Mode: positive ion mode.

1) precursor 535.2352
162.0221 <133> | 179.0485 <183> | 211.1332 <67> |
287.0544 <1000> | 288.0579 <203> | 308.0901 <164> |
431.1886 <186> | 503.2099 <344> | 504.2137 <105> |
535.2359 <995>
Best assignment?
Tentative composition C22H40NaO13+. Another ion of the same compound would help confirm this. tR 137 s.
Peak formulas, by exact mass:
  m/z 179.0485 C13H7O+
  m/z 211.1332 C12H19O3+
  m/z 287.0544 C15H11O6+
  m/z 431.1886 C18H32NaO10+
  m/z 503.2099 C21H36NaO12+
  m/z 535.2359 C22H40NaO13+ precursor

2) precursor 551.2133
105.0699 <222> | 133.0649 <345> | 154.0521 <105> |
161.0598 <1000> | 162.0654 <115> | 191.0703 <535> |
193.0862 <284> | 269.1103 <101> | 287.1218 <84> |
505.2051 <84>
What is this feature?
Likely formula C27H34O12 ([M+H]+, ion C27H35O12+). tR 137 s.
Peak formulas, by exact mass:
  m/z 105.0699 C8H9+
  m/z 133.0649 C9H9O+
  m/z 161.0598 C10H9O2+
  m/z 191.0703 C11H11O3+
  m/z 193.0862 C11H13O3+
  m/z 505.2051 C26H33O10+

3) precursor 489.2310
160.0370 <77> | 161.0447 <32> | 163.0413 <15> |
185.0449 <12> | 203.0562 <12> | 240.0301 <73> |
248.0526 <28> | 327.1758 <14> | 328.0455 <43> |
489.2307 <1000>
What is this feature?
Tentative composition C21H38NaO11+. Another ion of the same compound would help confirm this. tR 139 s.

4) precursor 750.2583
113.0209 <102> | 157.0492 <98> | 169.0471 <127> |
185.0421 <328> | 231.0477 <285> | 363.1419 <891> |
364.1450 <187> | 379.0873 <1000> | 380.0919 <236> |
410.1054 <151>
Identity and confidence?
Formula candidates: C33H45NNaO17+, score 0.15. tR 141 s.

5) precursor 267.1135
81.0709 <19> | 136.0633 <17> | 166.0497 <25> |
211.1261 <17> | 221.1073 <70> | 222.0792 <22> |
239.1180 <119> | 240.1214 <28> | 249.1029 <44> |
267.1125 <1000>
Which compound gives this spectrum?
Likely formula C16H14N2O2 ([M+H]+, ion C16H15N2O2+). tR 147 s.
Peak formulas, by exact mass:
  m/z 81.0709 C6H9+
  m/z 136.0633 C7H8N2O+•
  m/z 221.1073 C15H13N2+
  m/z 222.0792 C14H10N2O+•
  m/z 239.1180 C15H15N2O+
  m/z 249.1029 C16H13N2O+
  m/z 267.1125 C16H15N2O2+ precursor

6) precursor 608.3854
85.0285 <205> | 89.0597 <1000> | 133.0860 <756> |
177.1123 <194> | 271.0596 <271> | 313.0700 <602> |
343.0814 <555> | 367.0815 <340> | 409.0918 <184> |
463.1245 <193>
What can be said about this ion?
[M+NH4]+ of C26H54O14, probably HO-PEG13-OH, OCCOCCOCCOCCOCCOCCOCCOCCOCCOCCOCCOCCOCCO. tR 148 s.

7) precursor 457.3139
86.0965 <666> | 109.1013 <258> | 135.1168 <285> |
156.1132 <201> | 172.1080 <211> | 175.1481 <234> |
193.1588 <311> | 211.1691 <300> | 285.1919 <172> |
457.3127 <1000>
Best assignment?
Fragments with one fitting formula: 135.1168 C10H15+, 109.1013 C8H13+, 86.0965 C5H12N+. Commonly read as 86.0965 (leucine or isoleucine immonium), though other structures fit. tR 153 s.

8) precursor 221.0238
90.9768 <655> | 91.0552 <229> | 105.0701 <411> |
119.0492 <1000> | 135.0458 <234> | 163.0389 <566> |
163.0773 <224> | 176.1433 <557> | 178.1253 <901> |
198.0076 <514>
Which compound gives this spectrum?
Unassigned. tR 155 s.

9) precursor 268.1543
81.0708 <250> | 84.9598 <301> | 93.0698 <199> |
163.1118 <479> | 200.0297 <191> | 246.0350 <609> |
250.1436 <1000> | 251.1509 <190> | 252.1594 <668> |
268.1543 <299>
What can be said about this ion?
Composition C14H22NO4+; not identified further. tR 156 s.

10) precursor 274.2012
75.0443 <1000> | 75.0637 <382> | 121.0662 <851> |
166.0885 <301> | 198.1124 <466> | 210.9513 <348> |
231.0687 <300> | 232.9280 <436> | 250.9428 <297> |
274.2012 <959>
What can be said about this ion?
Tentative composition C14H28NO4+. tR 157 s.

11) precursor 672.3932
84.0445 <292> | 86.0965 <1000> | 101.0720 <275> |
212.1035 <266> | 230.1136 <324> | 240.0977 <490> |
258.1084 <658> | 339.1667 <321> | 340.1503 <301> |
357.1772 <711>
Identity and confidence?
Fragments with one fitting formula: 86.0965 C5H12N+, 84.0445 C4H6NO+. Commonly read as 86.0965 (leucine or isoleucine immonium), 84.0445 (glutamate or glutamine fragment), though other structures fit. tR 158 s.

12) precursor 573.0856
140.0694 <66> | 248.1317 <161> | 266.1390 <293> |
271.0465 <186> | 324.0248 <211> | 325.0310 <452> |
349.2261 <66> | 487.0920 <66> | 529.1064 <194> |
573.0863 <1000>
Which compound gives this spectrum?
Likely formula C24H22O15 ([M+Na]+, ion C24H22NaO15+). tR 161 s.

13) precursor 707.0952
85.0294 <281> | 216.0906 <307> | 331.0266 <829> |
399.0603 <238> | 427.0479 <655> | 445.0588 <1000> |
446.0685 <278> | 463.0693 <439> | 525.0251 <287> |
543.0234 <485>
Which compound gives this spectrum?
Unknown. tR 162 s.

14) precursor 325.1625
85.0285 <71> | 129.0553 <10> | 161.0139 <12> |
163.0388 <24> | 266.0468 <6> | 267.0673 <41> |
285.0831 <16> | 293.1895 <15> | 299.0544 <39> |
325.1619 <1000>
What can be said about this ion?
Tentative composition C15H26NaO6+. tR 163 s.

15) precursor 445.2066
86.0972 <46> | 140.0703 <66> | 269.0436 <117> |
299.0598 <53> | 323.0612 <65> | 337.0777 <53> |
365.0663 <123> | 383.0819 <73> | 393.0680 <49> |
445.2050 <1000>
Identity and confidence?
Fragments with one fitting formula: 86.0972 C5H12N+. Commonly read as 86.0972 (leucine or isoleucine immonium), though other structures fit. tR 164 s.

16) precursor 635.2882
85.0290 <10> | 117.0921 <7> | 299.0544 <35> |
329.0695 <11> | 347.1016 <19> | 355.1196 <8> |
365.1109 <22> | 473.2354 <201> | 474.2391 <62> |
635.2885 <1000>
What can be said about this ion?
Likely formula C27H48O15 ([M+Na]+, ion C27H48NaO15+). Another ion of the same compound would help confirm this. tR 171 s.
Peak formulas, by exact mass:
  m/z 85.0290 C4H5O2+
  m/z 329.0695 C8H18NaO12+
  m/z 473.2354 C21H38NaO10+
  m/z 635.2885 C27H48NaO15+ precursor

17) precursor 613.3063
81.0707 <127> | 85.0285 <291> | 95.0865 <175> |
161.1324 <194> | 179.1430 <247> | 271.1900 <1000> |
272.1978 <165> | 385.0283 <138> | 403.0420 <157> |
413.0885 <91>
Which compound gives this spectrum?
Likely formula C27H48O15 ([M+H]+, ion C27H49O15+). tR 172 s.
Peak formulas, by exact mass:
  m/z 81.0707 C6H9+
  m/z 85.0285 C4H5O2+
  m/z 95.0865 C7H11+
  m/z 161.1324 C12H17+
  m/z 179.1430 C12H19O+
  m/z 271.1900 C15H27O4+

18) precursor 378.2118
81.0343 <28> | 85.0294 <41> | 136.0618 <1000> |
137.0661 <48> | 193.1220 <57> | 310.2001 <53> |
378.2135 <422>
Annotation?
Tentative composition C18H28N5O4+. tR 175 s.
Chance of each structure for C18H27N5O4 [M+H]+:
  13% COC(=O)CCCCCCCC1OC(n2cnc3c(N)ncnc32)CC1O (in silico)
  87% something else
Peak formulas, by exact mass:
  m/z 85.0294 C4H5O2+
  m/z 136.0618 C5H6N5+
  m/z 193.1220 C12H17O2+
  m/z 378.2135 C18H28N5O4+ precursor

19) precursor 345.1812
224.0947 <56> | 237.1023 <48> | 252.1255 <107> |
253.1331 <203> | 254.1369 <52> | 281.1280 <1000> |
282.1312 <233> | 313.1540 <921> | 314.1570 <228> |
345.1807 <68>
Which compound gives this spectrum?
Likely formula C19H24N2O4 ([M+H]+, ion C19H25N2O4+). tR 177 s.
Peak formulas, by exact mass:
  m/z 252.1255 C16H16N2O+•
  m/z 253.1331 C16H17N2O+
  m/z 281.1280 C17H17N2O2+
  m/z 313.1540 C18H21N2O3+
  m/z 345.1807 C19H25N2O4+ precursor

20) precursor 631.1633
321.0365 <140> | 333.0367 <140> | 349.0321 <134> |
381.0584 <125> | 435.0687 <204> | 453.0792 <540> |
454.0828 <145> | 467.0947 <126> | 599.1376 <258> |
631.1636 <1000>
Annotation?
[M+Na]+ of C28H32O15; a weak lead is COc1cc2oc(-c3ccc(O)c(O)c3)cc(=O)c2c(O)c1C1OC(CO)C(O)C(O)C1OC1OC(C)C(O)C(O)C1O or something close to it. tR 180 s.
Peak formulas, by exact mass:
  m/z 321.0365 C16H10NaO6+
  m/z 333.0367 C17H10NaO6+
  m/z 349.0321 C17H10NaO7+
  m/z 435.0687 C21H16NaO9+
  m/z 453.0792 C21H18NaO10+
  m/z 467.0947 C22H20NaO10+
  m/z 599.1376 C27H28NaO14+
  m/z 631.1636 C28H32NaO15+ precursor

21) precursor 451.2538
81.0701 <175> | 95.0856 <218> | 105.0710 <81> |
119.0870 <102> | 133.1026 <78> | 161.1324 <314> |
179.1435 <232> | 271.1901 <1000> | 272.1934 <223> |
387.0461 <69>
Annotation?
Precursor loses C6H12O6 to 271.1901. Fragments with one fitting formula: 161.1324 C12H17+, 95.0856 C7H11+, 81.0701 C6H9+. tR 185 s.

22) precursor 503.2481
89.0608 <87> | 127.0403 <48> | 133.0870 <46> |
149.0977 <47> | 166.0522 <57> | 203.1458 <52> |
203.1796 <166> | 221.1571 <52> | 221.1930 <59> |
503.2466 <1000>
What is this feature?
No confident match or formula. tR 185 s.

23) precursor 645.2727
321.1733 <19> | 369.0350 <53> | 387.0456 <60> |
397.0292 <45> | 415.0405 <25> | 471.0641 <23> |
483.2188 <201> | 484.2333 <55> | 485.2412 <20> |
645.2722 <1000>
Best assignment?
Composition C28H46NaO15+; not identified further. Another ion of the same compound would help confirm this. tR 187 s.

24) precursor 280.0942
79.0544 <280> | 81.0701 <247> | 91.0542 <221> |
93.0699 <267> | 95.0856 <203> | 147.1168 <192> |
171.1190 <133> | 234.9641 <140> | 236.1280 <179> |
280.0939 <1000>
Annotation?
Likely formula C15H15NO3 ([M+Na]+, ion C15H15NNaO3+). Another ion of the same compound would help confirm this. tR 187 s.
Peak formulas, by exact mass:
  m/z 79.0544 C6H7+
  m/z 81.0701 C6H9+
  m/z 91.0542 C7H7+
  m/z 93.0699 C7H9+
  m/z 95.0856 C7H11+
  m/z 280.0939 C15H15NNaO3+ precursor

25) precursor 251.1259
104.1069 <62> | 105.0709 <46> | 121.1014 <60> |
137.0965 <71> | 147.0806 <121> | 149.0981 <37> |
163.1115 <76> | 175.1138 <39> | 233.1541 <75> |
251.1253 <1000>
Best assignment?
Composition C12H20NaO4+; not identified further. Another ion of the same compound would help confirm this. tR 198 s.

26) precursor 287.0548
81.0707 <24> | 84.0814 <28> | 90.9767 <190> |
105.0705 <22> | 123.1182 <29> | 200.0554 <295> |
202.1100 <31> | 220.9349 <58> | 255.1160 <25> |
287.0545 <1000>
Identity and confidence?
Fragments with one fitting formula: 105.0705 C8H9+, 84.0814 C5H10N+, 81.0707 C6H9+. tR 201 s.

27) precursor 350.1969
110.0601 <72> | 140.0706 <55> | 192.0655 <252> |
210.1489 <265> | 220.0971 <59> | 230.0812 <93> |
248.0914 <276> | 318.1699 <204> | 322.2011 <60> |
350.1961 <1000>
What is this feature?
Formula candidates: C19H28NO5+, score 0.62. Assuming C19H28NO5+: peaks explained: 322.2011 C18H28NO4+, 318.1699 C18H24NO4+, 248.0914 C13H14NO4+, 220.0971 C12H14NO3+, 210.1489 C12H20NO2+, 192.0655 C10H10NO3+, 140.0706 C7H10NO2+, 110.0601 C6H8NO+. Precursor loses CO to 322.2011, CH4O to 318.1699. tR 202 s.

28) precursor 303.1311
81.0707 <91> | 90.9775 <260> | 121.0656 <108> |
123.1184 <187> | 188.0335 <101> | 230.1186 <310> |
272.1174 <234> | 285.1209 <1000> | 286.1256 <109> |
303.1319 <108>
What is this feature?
Likely formula C14H20N2O4 ([M+Na]+, ion C14H20N2NaO4+). Another ion of the same compound would help confirm this. tR 202 s.
Peak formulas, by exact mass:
  m/z 81.0707 C6H9+
  m/z 121.0656 C8H9O+
  m/z 230.1186 C14H16NO2+
  m/z 285.1209 C14H18N2NaO3+
  m/z 303.1319 C14H20N2NaO4+ precursor

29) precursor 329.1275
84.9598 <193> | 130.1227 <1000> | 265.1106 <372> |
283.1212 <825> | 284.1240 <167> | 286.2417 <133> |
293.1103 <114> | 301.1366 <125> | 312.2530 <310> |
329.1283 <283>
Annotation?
Formula candidates: C13H21N4O4S+, score 0.26. Precursor loses CH2O2 to 283.1212, CH2O2 + H2O to 265.1106. tR 204 s.

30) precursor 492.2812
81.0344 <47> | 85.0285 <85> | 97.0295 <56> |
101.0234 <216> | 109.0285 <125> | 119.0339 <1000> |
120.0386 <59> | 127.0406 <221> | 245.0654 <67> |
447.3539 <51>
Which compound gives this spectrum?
Fragments with one fitting formula: 109.0285 C6H5O2+, 101.0234 C4H5O3+, 85.0285 C4H5O2+. tR 205 s.

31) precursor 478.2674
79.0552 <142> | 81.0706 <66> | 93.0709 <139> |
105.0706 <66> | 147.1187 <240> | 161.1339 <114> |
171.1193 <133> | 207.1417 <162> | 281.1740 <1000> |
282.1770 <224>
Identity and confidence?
Fragments with one fitting formula: 105.0706 C8H9+, 81.0706 C6H9+, 79.0552 C6H7+. tR 209 s.

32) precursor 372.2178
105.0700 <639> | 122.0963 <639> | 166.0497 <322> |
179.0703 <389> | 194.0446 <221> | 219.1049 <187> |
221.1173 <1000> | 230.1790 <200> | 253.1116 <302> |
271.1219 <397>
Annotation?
Fragments with one fitting formula: 122.0963 C8H12N+, 105.0700 C8H9+. tR 209 s.

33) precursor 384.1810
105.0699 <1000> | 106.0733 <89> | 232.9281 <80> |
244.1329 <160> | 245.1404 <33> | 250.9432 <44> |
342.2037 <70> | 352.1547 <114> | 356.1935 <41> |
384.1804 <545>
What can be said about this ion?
Precursor loses CH4O to 352.1547. Fragments with one fitting formula: 105.0699 C8H9+. tR 210 s.

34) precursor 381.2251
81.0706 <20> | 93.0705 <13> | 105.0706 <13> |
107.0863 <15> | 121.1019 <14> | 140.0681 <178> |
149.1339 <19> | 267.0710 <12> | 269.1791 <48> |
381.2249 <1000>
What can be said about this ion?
Tentative composition C21H33O6+. This scan alone may not settle the call. tR 217 s.

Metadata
Sample origin: Zea mays with Bacillus subtilis
Mass spectrometer: Q-Exactive
Preparation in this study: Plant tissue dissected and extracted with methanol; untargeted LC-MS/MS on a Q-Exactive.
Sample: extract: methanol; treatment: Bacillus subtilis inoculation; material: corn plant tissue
Dataset: Corn-Bacillus Interaction V
